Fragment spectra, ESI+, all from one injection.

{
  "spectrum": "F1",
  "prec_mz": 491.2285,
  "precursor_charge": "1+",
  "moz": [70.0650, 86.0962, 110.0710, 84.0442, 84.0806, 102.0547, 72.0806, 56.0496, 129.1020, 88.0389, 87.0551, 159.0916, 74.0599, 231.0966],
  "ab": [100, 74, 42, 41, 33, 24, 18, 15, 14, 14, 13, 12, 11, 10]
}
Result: Likely formula C19H34N6O7S ([M+H]+, ion C19H35N6O7S+). A better scan would help confirm this. RT 80 s.
Candidates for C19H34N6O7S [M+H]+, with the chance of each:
- CSCCC(NC(=O)CNC(=O)C(N)C(C)C)C(=O)NCC(=O)NC(CCC(N)=O)C(=O)O: 8%
- CSCCC(NC(=O)C(NC(=O)CN)C(C)C)C(=O)NCC(=O)NC(CCC(N)=O)C(=O)O (in silico): 4%
- something else: 88%
Peak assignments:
- 231.0966: C9H15N2O5+
- 159.0916: C10H11N2+
- 129.1020: C6H13N2O+
- 110.0710: C5H8N3+
- 102.0547: C4H8NO2+
- 88.0389: C3H6NO2+
- 87.0551: C3H7N2O+
- 86.0962: C5H12N+
- 84.0806: C5H10N+
- 84.0442: C4H6NO+
- 74.0599: C3H8NO+
- 72.0806: C4H10N+
- 70.0650: C4H8N+
- 56.0496: C3H6N+

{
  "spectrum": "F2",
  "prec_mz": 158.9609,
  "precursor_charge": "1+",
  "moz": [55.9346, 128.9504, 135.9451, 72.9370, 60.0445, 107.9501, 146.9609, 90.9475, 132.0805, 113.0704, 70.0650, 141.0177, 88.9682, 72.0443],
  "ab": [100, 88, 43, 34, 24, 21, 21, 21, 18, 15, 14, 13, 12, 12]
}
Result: Likely iron adduct ion: FeC3H5NO3+. RT 106 s.

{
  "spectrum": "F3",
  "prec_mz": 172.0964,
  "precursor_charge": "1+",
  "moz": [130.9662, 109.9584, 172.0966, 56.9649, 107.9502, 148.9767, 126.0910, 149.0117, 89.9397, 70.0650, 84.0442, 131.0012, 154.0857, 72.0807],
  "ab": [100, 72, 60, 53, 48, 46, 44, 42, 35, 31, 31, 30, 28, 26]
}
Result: Ion formula probably C8H14NO3+. Much of the strong signal is not assigned to this ion. RT 80 s.

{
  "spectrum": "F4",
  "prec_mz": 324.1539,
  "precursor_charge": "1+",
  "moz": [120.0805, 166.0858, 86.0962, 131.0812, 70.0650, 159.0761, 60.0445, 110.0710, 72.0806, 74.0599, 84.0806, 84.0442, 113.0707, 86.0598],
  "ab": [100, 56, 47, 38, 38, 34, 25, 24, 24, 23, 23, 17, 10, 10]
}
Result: Likely Ala-Ser-Phe, CC(N)C(=O)NC(CO)C(=O)NC(Cc1ccccc1)C(=O)O or a close isomer (C15H21N3O5, [M+H]+). RT 82 s.
Candidates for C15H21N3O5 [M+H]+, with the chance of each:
- Ala-Ser-Phe, CC(N)C(=O)NC(CO)C(=O)NC(Cc1ccccc1)C(=O)O: 75%
- something else: 25%
Peak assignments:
- 166.0858: C9H12NO2+
- 159.0761: C6H11N2O3+
- 131.0812: C5H11N2O2+
- 120.0805: C8H10N+
- 113.0707: C5H9N2O+
- 110.0710: C5H8N3+
- 86.0962: C5H12N+
- 86.0598: C4H8NO+
- 84.0806: C5H10N+
- 84.0442: C4H6NO+
- 74.0599: C3H8NO+
- 72.0806: C4H10N+
- 70.0650: C4H8N+
- 60.0445: C2H6NO+

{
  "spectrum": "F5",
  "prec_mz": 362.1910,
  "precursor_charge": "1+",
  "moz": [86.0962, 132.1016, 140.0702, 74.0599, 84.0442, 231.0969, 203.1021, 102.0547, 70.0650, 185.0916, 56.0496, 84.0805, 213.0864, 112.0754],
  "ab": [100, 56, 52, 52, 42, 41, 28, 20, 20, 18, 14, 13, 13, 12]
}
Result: Tentatively Thr-Glu-Ile, CCC(C)C(NC(=O)C(CCC(=O)O)NC(=O)C(N)C(C)O)C(=O)O or a related isomer (C15H27N3O7, [M+H]+). RT 87 s.
Candidates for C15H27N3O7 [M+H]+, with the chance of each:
- Thr-Glu-Leu, CC(C)CC(NC(=O)C(CCC(=O)O)NC(=O)C(N)C(C)O)C(=O)O: 25%
- Thr-Glu-Ile, CCC(C)C(NC(=O)C(CCC(=O)O)NC(=O)C(N)C(C)O)C(=O)O: 9%
- something else: 66%
Peak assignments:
- 231.0969: C9H15N2O5+
- 213.0864: C9H13N2O4+
- 203.1021: C8H15N2O4+
- 185.0916: C8H13N2O3+
- 140.0702: C7H10NO2+
- 132.1016: C6H14NO2+
- 112.0754: C6H10NO+
- 102.0547: C4H8NO2+
- 86.0962: C5H12N+
- 84.0805: C5H10N+
- 84.0442: C4H6NO+
- 74.0599: C3H8NO+
- 70.0650: C4H8N+
- 56.0496: C3H6N+

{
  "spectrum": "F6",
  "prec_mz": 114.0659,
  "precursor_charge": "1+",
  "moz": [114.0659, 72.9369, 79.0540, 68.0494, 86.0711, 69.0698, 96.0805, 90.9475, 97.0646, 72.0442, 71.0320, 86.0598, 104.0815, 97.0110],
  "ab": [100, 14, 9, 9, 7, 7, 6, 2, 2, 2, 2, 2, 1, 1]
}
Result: The ion is C4H8N3O+. A better scan would help confirm this. RT 105 s.

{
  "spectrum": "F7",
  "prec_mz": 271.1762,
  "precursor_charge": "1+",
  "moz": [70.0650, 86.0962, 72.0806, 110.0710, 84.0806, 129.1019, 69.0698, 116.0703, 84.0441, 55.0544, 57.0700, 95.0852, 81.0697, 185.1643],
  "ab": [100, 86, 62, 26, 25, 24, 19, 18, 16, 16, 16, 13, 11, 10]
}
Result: Ion formula probably C12H23N4O3+. RT 91 s.
Candidates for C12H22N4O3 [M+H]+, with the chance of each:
- CCCC=CC(=O)NC(CCCNC(=N)N)C(=O)O (in silico): 11%
- something else: 89%
Peak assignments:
- 185.1643: C10H21N2O+ loss of C2H2N2O2
- 129.1019: C6H13N2O+
- 116.0703: C5H10NO2+
- 110.0710: C5H8N3+
- 95.0852: C7H11+
- 86.0962: C5H12N+
- 84.0806: C5H10N+
- 84.0441: C4H6NO+
- 81.0697: C6H9+
- 72.0806: C4H10N+
- 70.0650: C4H8N+
- 69.0698: C5H9+
- 57.0700: C4H9+
- 55.0544: C4H7+

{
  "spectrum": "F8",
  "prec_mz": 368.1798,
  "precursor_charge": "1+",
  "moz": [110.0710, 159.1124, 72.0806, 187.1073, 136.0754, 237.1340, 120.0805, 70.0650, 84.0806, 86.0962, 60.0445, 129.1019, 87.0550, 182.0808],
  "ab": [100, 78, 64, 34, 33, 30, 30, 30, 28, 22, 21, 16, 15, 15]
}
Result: Tentatively Ser-Val-Tyr, CC(C)C(NC(=O)C(N)CO)C(=O)NC(Cc1ccc(O)cc1)C(=O)O or a related isomer (C17H25N3O6, [M+H]+). RT 86 s.
Candidates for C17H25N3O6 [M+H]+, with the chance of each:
- Ser-Val-Tyr, CC(C)C(NC(=O)C(N)CO)C(=O)NC(Cc1ccc(O)cc1)C(=O)O: 28%
- Val-Ser-Tyr, CC(C)C(N)C(=O)NC(CO)C(=O)NC(Cc1ccc(O)cc1)C(=O)O: 5%
- something else: 67%
Peak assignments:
- 187.1073: C8H15N2O3+
- 182.0808: C9H12NO3+
- 159.1124: C7H15N2O2+
- 136.0754: C8H10NO+
- 129.1019: C6H13N2O+
- 120.0805: C8H10N+
- 110.0710: C5H8N3+
- 87.0550: C3H7N2O+
- 86.0962: C5H12N+
- 84.0806: C5H10N+
- 72.0806: C4H10N+
- 70.0650: C4H8N+
- 60.0445: C2H6NO+

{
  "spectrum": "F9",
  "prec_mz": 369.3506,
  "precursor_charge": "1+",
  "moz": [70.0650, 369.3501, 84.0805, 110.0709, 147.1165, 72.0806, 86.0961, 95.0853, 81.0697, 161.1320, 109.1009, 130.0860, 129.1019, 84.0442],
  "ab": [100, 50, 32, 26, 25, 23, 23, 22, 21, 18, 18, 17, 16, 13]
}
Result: Fragments with one fitting formula: 161.1320 C12H17+, 147.1165 C11H15+, 130.0860 C6H12NO2+, 129.1019 C6H13N2O+, 110.0709 C5H8N3+, 109.1009 C8H13+, 95.0853 C7H11+, 86.0961 C5H12N+, 84.0805 C5H10N+, 84.0442 C4H6NO+, 81.0697 C6H9+, 72.0806 C4H10N+, 70.0650 C4H8N+. Commonly read as 110.0709 (histidine immonium), 86.0961 (leucine or isoleucine immonium), 84.0805 (lysine or pipecolate immonium), though other structures fit. RT 98 s.

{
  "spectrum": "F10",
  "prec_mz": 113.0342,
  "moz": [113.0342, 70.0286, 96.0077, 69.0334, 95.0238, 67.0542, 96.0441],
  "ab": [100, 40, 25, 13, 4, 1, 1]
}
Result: Tentatively Uracil, O=c1cc[nH]c(=O)[nH]1 or a related isomer (C4H4N2O2, [M+H]+). RT 104 s.
Candidates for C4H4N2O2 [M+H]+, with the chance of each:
- Uracil, O=c1cc[nH]c(=O)[nH]1: 40%
- something else: 60%
Peak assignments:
- 113.0342: C4H5N2O2+ precursor
- 96.0077: C4H2NO2+ loss of NH3
- 95.0238: C4H3N2O+ loss of H2O
- 70.0286: C3H4NO+ loss of HNCO

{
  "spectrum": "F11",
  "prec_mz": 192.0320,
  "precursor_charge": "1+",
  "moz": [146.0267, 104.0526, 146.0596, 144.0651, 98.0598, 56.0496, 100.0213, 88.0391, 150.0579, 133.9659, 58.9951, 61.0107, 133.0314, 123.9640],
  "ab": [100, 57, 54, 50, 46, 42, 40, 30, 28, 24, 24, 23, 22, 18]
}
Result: Likely formula C6H9NO4S ([M+H]+, ion C6H10NO4S+). Class: Carboxylic acids and derivatives. RT 96 s.
Candidates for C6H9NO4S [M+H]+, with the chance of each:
- 2-methyl-1,3-thiazolidine-2,4-dicarboxylic acid, CC1(C(=O)O)NC(C(=O)O)CS1: 29%
- 2-(carboxymethyl)-1,3-thiazolidine-4-carboxylic acid, O=C(O)CC1NC(C(=O)O)CS1: 16%
- thiomorpholine-3,5-dicarboxylic acid, O=C(O)C1CSCC(C(=O)O)N1: 9%
- something else: 46%
Peak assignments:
- 146.0267: C5H8NO2S+ loss of CH2O2
- 144.0651: C6H10NO3+ loss of OS
- 133.0314: C5H9O2S+ loss of CHNO2
- 104.0526: C4H10NS+ loss of C2O4
- 100.0213: C4H6NS+ loss of C2H4O4
- 98.0598: C5H8NO+ loss of CH2O3S
- 88.0391: C3H6NO2+
- 61.0107: C2H5S+
- 58.9951: C2H3S+
- 56.0496: C3H6N+

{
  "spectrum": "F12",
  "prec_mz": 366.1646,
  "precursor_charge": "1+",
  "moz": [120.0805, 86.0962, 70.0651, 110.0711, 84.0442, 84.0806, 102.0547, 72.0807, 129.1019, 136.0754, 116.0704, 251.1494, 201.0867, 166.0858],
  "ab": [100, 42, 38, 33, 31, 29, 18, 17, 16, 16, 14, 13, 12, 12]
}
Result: Likely formula C17H23N3O6 ([M+H]+, ion C17H24N3O6+). RT 74 s.
Candidates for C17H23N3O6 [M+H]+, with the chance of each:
- Ala-Phe-Glu, CC(N)C(=O)NC(Cc1ccccc1)C(=O)NC(CCC(=O)O)C(=O)O: 8%
- Ala-Glu-Phe, CC(N)C(=O)NC(CCC(=O)O)C(=O)NC(Cc1ccccc1)C(=O)O: 6%
- something else: 86%
Peak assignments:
- 201.0867: C8H13N2O4+
- 166.0858: C9H12NO2+
- 136.0754: C8H10NO+
- 129.1019: C6H13N2O+
- 120.0805: C8H10N+
- 116.0704: C5H10NO2+
- 110.0711: C5H8N3+
- 102.0547: C4H8NO2+
- 86.0962: C5H12N+
- 84.0806: C5H10N+
- 84.0442: C4H6NO+
- 72.0807: C4H10N+
- 70.0651: C4H8N+

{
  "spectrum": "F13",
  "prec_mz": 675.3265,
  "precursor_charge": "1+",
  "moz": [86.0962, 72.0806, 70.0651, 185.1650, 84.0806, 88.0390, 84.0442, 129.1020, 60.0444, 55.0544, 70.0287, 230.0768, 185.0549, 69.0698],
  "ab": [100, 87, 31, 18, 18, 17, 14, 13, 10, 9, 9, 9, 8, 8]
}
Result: Fragments with one fitting formula: 129.1020 C6H13N2O+, 88.0390 C3H6NO2+, 86.0962 C5H12N+, 84.0806 C5H10N+, 84.0442 C4H6NO+, 72.0806 C4H10N+, 70.0651 C4H8N+, 70.0287 C3H4NO+, 69.0698 C5H9+, 60.0444 C2H6NO+, 55.0544 C4H7+. Commonly read as 86.0962 (leucine or isoleucine immonium), 84.0806 (lysine or pipecolate immonium), 70.0651 (proline immonium), though other structures fit. RT 95 s.

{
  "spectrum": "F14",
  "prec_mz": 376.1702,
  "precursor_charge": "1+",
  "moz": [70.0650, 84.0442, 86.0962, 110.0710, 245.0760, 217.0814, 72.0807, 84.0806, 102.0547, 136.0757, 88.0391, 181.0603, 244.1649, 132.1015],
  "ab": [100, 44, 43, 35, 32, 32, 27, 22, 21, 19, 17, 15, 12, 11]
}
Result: Likely formula C15H25N3O8 ([M+H]+, ion C15H26N3O8+). RT 82 s.
Candidates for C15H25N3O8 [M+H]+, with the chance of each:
- Asp-Glu-Ile, CCC(C)C(NC(=O)C(CCC(=O)O)NC(=O)C(N)CC(=O)O)C(=O)O: 12%
- Asp-Glu-Leu, CC(C)CC(NC(=O)C(CCC(=O)O)NC(=O)C(N)CC(=O)O)C(=O)O: 10%
- Glu-Asp-Leu, CC(C)CC(NC(=O)C(CC(=O)O)NC(=O)C(N)CCC(=O)O)C(=O)O: 3%
- something else: 75%
Peak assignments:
- 245.0760: C9H13N2O6+
- 244.1649: C11H22N3O3+
- 217.0814: C8H13N2O5+
- 181.0603: C8H9N2O3+
- 136.0757: C8H10NO+
- 132.1015: C6H14NO2+
- 110.0710: C5H8N3+
- 102.0547: C4H8NO2+
- 88.0391: C3H6NO2+
- 86.0962: C5H12N+
- 84.0806: C5H10N+
- 84.0442: C4H6NO+
- 72.0807: C4H10N+
- 70.0650: C4H8N+

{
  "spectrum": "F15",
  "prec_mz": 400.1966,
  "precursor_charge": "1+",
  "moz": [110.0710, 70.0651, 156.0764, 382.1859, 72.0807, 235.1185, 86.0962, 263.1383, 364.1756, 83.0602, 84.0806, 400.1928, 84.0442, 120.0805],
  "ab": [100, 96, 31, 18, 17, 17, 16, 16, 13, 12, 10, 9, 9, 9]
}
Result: Tentatively NC(Cc1cnc[nH]1)C(=O)N1CCCC1C(=O)NC(Cc1ccccc1)C(=O)O or a related isomer (C20H25N5O4, [M+H]+). RT 78 s.
Candidates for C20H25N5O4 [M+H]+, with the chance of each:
- NC(Cc1cnc[nH]1)C(=O)N1CCCC1C(=O)NC(Cc1ccccc1)C(=O)O: 38%
- O=C(O)C(Cc1ccccc1)NC(=O)C(Cc1cnc[nH]1)NC(=O)C1CCCN1: 6%
- O=C(O)C(Cc1cnc[nH]1)NC(=O)C(Cc1ccccc1)NC(=O)C1CCCN1: 4%
- something else: 52%
Peak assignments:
- 400.1928: C20H26N5O4+ precursor
- 382.1859: C20H24N5O3+ loss of H2O
- 364.1756: C20H22N5O2+ loss of 2 H2O
- 263.1383: C14H19N2O3+
- 235.1185: C11H15N4O2+
- 156.0764: C6H10N3O2+
- 120.0805: C8H10N+
- 110.0710: C5H8N3+
- 86.0962: C5H12N+
- 84.0806: C5H10N+
- 84.0442: C4H6NO+
- 83.0602: C4H7N2+
- 72.0807: C4H10N+
- 70.0651: C4H8N+

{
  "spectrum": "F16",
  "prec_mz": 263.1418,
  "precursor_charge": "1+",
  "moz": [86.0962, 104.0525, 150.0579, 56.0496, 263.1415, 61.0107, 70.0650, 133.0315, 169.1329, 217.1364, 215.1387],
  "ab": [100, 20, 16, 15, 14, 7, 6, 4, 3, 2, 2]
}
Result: Likely formula C11H22N2O3S ([M+H]+, ion C11H23N2O3S+). RT 105 s.
Candidates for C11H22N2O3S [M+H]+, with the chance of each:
- Leu-met, CSCCC(NC(=O)C(N)CC(C)C)C(=O)O: 17%
- H-Ile-Met-OH, CCC(C)C(N)C(=O)NC(CCSC)C(=O)O: 7%
- something else: 76%
Peak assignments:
- 263.1415: C11H23N2O3S+ precursor
- 150.0579: C5H12NO2S+
- 133.0315: C5H9O2S+
- 104.0525: C4H10NS+
- 86.0962: C5H12N+
- 70.0650: C4H8N+
- 61.0107: C2H5S+
- 56.0496: C3H6N+

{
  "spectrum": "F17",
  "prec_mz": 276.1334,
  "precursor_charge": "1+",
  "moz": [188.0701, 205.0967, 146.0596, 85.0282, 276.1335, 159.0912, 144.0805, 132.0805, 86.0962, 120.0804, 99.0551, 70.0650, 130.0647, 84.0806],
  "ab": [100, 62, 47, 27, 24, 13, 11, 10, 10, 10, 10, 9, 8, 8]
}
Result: Likely Alanyl-tryptophan, CC(N)C(=O)NC(Cc1c[nH]c2ccccc12)C(=O)O or a close isomer (C14H17N3O3, [M+H]+). Class: Carboxylic acids and derivatives. RT 83 s.
Candidates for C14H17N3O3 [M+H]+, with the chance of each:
- Alanyl-tryptophan, CC(N)C(=O)NC(Cc1c[nH]c2ccccc12)C(=O)O: 71%
- something else: 29%
Peak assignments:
- 276.1335: C14H18N3O3+ precursor
- 205.0967: C11H13N2O2+ loss of C3H5NO
- 188.0701: C11H10NO2+ loss of C3H8N2O
- 159.0912: C10H11N2+
- 146.0596: C9H8NO+
- 144.0805: C10H10N+
- 132.0805: C9H10N+
- 130.0647: C9H8N+
- 120.0804: C8H10N+
- 99.0551: C4H7N2O+
- 86.0962: C5H12N+
- 85.0282: C4H5O2+
- 84.0806: C5H10N+
- 70.0650: C4H8N+

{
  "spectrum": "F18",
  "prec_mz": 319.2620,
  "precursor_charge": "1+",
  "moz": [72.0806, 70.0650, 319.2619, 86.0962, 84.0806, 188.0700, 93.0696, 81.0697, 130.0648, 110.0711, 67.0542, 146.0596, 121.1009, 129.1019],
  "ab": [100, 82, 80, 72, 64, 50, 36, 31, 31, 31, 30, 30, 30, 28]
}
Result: Fragments with one fitting formula: 121.1009 C9H13+, 110.0711 C5H8N3+, 93.0696 C7H9+, 86.0962 C5H12N+, 84.0806 C5H10N+, 81.0697 C6H9+, 72.0806 C4H10N+, 70.0650 C4H8N+, 67.0542 C5H7+. Commonly read as 110.0711 (histidine immonium), 86.0962 (leucine or isoleucine immonium), 84.0806 (lysine or pipecolate immonium), though other structures fit. RT 104 s.

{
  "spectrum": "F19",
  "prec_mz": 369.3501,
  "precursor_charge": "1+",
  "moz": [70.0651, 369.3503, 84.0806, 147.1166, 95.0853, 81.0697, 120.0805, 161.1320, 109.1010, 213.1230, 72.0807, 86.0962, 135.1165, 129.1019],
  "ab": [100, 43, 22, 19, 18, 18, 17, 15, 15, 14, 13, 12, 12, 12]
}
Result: Fragments with one fitting formula: 161.1320 C12H17+, 147.1166 C11H15+, 135.1165 C10H15+, 129.1019 C6H13N2O+, 120.0805 C8H10N+, 109.1010 C8H13+, 95.0853 C7H11+, 86.0962 C5H12N+, 84.0806 C5H10N+, 81.0697 C6H9+, 72.0807 C4H10N+, 70.0651 C4H8N+. Commonly read as 120.0805 (phenylalanine immonium), 84.0806 (lysine or pipecolate immonium), 70.0651 (proline immonium), though other structures fit. RT 77 s.

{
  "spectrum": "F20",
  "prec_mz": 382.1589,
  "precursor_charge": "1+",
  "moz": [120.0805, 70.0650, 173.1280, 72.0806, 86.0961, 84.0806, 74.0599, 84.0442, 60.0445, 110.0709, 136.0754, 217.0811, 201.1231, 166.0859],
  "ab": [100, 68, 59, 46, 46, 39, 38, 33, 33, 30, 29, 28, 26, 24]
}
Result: Tentatively Ser-Glu-Phe, NC(CO)C(=O)NC(CCC(=O)O)C(=O)NC(Cc1ccccc1)C(=O)O or a related isomer (C17H23N3O7, [M+H]+). RT 89 s.
Peak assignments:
- 217.0811: C8H13N2O5+
- 201.1231: C9H17N2O3+
- 173.1280: C8H17N2O2+
- 166.0859: C9H12NO2+
- 136.0754: C8H10NO+
- 120.0805: C8H10N+
- 110.0709: C5H8N3+
- 86.0961: C5H12N+
- 84.0806: C5H10N+
- 84.0442: C4H6NO+
- 74.0599: C3H8NO+
- 72.0806: C4H10N+
- 70.0650: C4H8N+
- 60.0445: C2H6NO+

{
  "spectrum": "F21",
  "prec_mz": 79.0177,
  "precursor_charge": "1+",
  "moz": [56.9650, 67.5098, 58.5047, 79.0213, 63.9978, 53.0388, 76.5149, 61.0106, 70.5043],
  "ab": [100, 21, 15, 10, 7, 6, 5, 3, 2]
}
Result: The ion is C5H3O+. This ion alone may not settle the call. Much of the strong signal is not assigned to this ion. RT 106 s.

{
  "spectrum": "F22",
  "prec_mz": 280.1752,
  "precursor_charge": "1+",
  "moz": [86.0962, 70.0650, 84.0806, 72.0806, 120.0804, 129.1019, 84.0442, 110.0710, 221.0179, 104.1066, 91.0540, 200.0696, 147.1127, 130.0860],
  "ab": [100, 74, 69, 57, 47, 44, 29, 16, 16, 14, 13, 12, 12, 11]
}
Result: Fragments with one fitting formula: 147.1127 C6H15N2O2+, 130.0860 C6H12NO2+, 129.1019 C6H13N2O+, 110.0710 C5H8N3+, 104.1066 C5H14NO+, 86.0962 C5H12N+, 84.0806 C5H10N+, 72.0806 C4H10N+, 70.0650 C4H8N+. Commonly read as 110.0710 (histidine immonium), 86.0962 (leucine or isoleucine immonium), 84.0806 (lysine or pipecolate immonium), though other structures fit. Tentative formulas, best first: C12H26NO6+ (score 0.08, explains 65%). RT 104 s.

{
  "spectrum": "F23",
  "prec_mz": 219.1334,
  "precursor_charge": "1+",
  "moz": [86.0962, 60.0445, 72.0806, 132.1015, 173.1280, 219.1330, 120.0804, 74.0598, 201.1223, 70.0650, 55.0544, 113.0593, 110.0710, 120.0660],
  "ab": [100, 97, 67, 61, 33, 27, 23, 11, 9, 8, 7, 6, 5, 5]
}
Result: Likely formula C9H18N2O4 ([M+H]+, ion C9H19N2O4+). RT 93 s.
Candidates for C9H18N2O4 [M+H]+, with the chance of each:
- Serylleucine, CC(C)CC(NC(=O)C(N)CO)C(=O)O: 30%
- Ser-Ile, CCC(C)C(NC(=O)C(N)CO)C(=O)O: 13%
- something else: 57%
Peak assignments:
- 219.1330: C9H19N2O4+ precursor
- 201.1223: C9H17N2O3+ loss of H2O
- 173.1280: C8H17N2O2+ loss of CH2O2
- 132.1015: C6H14NO2+ loss of C3H5NO2
- 120.0804: C8H10N+ loss of CH9NO4
- 120.0660: C4H10NO3+ loss of C5H9NO
- 113.0593: C6H9O2+
- 86.0962: C5H12N+
- 74.0598: C3H8NO+
- 72.0806: C4H10N+
- 70.0650: C4H8N+
- 60.0445: C2H6NO+
- 55.0544: C4H7+

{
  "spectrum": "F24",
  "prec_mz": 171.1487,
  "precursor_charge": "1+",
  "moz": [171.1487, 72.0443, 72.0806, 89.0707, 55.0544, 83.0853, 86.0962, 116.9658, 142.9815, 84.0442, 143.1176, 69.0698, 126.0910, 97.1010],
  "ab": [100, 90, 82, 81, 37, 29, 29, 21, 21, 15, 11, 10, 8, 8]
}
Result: Likely formula C9H18N2O ([M+H]+, ion C9H19N2O+). RT 106 s.
Candidates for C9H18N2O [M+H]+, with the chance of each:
- 3-Cyclohexyl-1,1-dimethylurea, CN(C)C(=O)NC1CCCCC1: 15%
- [(E)-hex-2-enyl] N,N-dimethylcarbamimidate, CCCC=CCOC(=N)N(C)C: 4%
- something else: 81%
Peak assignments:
- 171.1487: C9H19N2O+ precursor
- 143.1176: C7H15N2O+ loss of C2H4
- 126.0910: C7H12NO+ loss of C2H7N
- 97.1010: C7H13+ loss of C2H6N2O
- 89.0707: C3H9N2O+ loss of C6H10
- 86.0962: C5H12N+ loss of C4H7NO
- 84.0442: C4H6NO+ loss of C5H13N
- 83.0853: C6H11+ loss of C3H8N2O
- 72.0806: C4H10N+ loss of C5H9NO
- 72.0443: C3H6NO+ loss of C6H13N
- 69.0698: C5H9+
- 55.0544: C4H7+

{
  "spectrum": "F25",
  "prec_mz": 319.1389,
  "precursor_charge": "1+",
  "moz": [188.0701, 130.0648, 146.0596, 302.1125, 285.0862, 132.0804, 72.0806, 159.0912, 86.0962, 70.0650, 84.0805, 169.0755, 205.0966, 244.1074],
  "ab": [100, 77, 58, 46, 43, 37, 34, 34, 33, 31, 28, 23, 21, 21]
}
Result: Likely Asn-Trp, NC(=O)CC(N)C(=O)NC(Cc1c[nH]c2ccccc12)C(=O)O or a close isomer (C15H18N4O4, [M+H]+). RT 90 s.
Candidates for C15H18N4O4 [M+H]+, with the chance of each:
- Asn-Trp, NC(=O)CC(N)C(=O)NC(Cc1c[nH]c2ccccc12)C(=O)O: 74%
- something else: 26%
Peak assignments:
- 302.1125: C15H16N3O4+ loss of NH3
- 244.1074: C13H14N3O2+ loss of C2H5NO2
- 205.0966: C11H13N2O2+
- 188.0701: C11H10NO2+
- 169.0755: C11H9N2+
- 159.0912: C10H11N2+
- 146.0596: C9H8NO+
- 132.0804: C9H10N+
- 130.0648: C9H8N+
- 86.0962: C5H12N+
- 84.0805: C5H10N+
- 72.0806: C4H10N+
- 70.0650: C4H8N+

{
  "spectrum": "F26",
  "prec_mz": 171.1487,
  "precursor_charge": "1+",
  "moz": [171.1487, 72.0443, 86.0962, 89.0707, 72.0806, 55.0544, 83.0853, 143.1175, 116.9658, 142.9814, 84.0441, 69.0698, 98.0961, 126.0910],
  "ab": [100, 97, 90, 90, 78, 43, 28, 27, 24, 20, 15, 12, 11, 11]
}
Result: Likely formula C9H18N2O ([M+H]+, ion C9H19N2O+). RT 85 s.
Candidates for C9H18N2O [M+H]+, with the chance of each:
- 3-Cyclohexyl-1,1-dimethylurea, CN(C)C(=O)NC1CCCCC1: 15%
- [(E)-hex-2-enyl] N,N-dimethylcarbamimidate, CCCC=CCOC(=N)N(C)C: 4%
- something else: 81%
Peak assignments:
- 171.1487: C9H19N2O+ precursor
- 143.1175: C7H15N2O+ loss of C2H4
- 126.0910: C7H12NO+ loss of C2H7N
- 98.0961: C6H12N+ loss of C3H7NO
- 89.0707: C3H9N2O+ loss of C6H10
- 86.0962: C5H12N+ loss of C4H7NO
- 84.0441: C4H6NO+ loss of C5H13N
- 83.0853: C6H11+ loss of C3H8N2O
- 72.0806: C4H10N+ loss of C5H9NO
- 72.0443: C3H6NO+ loss of C6H13N
- 69.0698: C5H9+
- 55.0544: C4H7+

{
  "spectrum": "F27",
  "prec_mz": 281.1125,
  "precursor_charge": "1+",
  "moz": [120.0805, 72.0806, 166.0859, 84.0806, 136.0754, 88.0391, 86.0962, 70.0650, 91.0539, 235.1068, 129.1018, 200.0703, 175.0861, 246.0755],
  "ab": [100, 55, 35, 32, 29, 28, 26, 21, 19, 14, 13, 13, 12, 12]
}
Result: Likely Asp-Phe, NC(CC(=O)O)C(=O)NC(Cc1ccccc1)C(=O)O or a close isomer (C13H16N2O5, [M+H]+). Class: Carboxylic acids and derivatives. RT 75 s.
Candidates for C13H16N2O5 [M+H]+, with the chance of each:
- Asp-Phe, NC(CC(=O)O)C(=O)NC(Cc1ccccc1)C(=O)O: 81%
- something else: 19%
Peak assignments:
- 246.0755: C13H12NO4+ loss of H2O + NH3
- 235.1068: C12H15N2O3+ loss of CH2O2
- 200.0703: C12H10NO2+ loss of CH7NO3
- 175.0861: C10H11N2O+
- 166.0859: C9H12NO2+
- 136.0754: C8H10NO+
- 129.1018: C6H13N2O+
- 120.0805: C8H10N+
- 91.0539: C7H7+
- 88.0391: C3H6NO2+
- 86.0962: C5H12N+
- 84.0806: C5H10N+
- 72.0806: C4H10N+
- 70.0650: C4H8N+

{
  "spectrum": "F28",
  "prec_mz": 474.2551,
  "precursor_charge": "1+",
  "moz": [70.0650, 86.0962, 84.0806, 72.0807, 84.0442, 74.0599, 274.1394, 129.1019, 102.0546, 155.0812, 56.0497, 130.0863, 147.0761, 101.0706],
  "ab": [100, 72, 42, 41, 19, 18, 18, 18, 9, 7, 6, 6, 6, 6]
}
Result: Likely formula C20H35N5O8 ([M+H]+, ion C20H36N5O8+). RT 97 s.
Peak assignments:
- 274.1394: C11H20N3O5+
- 155.0812: C7H11N2O2+
- 147.0761: C5H11N2O3+
- 130.0863: C6H12NO2+
- 129.1019: C6H13N2O+
- 102.0546: C4H8NO2+
- 101.0706: C4H9N2O+
- 86.0962: C5H12N+
- 84.0806: C5H10N+
- 84.0442: C4H6NO+
- 74.0599: C3H8NO+
- 72.0807: C4H10N+
- 70.0650: C4H8N+
- 56.0497: C3H6N+

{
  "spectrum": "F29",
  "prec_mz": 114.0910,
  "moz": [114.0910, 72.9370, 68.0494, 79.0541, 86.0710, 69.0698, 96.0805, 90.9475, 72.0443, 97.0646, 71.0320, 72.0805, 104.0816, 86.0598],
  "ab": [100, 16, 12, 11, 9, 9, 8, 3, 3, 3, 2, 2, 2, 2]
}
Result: The ion is C6H12NO+. May be an in-source fragment. RT 91 s.
Peak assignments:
- 114.0910: C6H12NO+ precursor
- 97.0646: C6H9O+ loss of NH3
- 96.0805: C6H10N+ loss of H2O
- 86.0598: C4H8NO+ loss of C2H4
- 79.0541: C6H7+ loss of H2O + NH3
- 72.0805: C4H10N+ loss of C2H2O
- 72.0443: C3H6NO+ loss of C3H6
- 69.0698: C5H9+ loss of CH3NO
- 68.0494: C4H6N+ loss of C2H6O

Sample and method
Organism: Mus musculus
Instrument: Q Exactive
Preparation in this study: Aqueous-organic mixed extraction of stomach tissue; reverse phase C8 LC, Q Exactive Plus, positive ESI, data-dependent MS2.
Time: 12 days
Material: stomach tissue
Method: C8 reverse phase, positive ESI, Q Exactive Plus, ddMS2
Health: uninfected
Stomach position: left
Dataset: Mice GIMap Stomach Positive
Accession: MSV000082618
